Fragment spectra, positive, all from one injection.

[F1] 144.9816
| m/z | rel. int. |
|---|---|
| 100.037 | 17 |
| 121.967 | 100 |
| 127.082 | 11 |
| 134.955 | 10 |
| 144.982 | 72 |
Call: Best ion formula, uncertain: C2H7ClO3P+. Much of the strong signal is not assigned to this ion. It comes off at 546 s.

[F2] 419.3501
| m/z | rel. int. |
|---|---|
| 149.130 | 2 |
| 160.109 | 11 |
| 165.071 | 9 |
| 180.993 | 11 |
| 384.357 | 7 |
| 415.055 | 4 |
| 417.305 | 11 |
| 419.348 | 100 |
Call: Best ion formula, uncertain: C27H47O3+. A better scan would help confirm this. It comes off at 536 s.

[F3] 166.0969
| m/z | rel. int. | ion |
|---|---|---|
| 107.051 | 13 |  |
| 124.087 | 17 | C6H10N3+ (loss of C2H2O) |
| 166.098 | 100 | precursor |
Call: Best ion formula, uncertain: C8H12N3O+. It comes off at 594 s.

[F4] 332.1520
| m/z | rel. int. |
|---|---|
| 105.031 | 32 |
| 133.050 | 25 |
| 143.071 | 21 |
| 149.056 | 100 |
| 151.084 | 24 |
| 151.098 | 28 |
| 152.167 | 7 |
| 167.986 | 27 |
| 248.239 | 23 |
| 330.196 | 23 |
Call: Ion formula C18H22NO5+; adduct and structure open. A better scan would help confirm this. Much of the strong signal is not assigned to this ion. It comes off at 546 s.

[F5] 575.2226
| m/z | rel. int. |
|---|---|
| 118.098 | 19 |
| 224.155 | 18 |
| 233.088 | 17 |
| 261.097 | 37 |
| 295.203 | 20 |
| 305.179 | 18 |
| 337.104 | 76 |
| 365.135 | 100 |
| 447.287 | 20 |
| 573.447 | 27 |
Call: C31H36NaO9+; most likely C31H36O9 as [M+Na]+. No structure assigned. A better scan would help confirm this. It comes off at 551 s.

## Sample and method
Organism or sample type: Homo sapiens
Instrument: maXis
Method: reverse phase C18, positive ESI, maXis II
Material: skin swab
Extract: 80% methanol
Clinical group: deceased
Treatment: decomposition of donor body outdoors
Dataset: Postmortem interval prediction using metabolomics - Skin samples during decomposition
Accession: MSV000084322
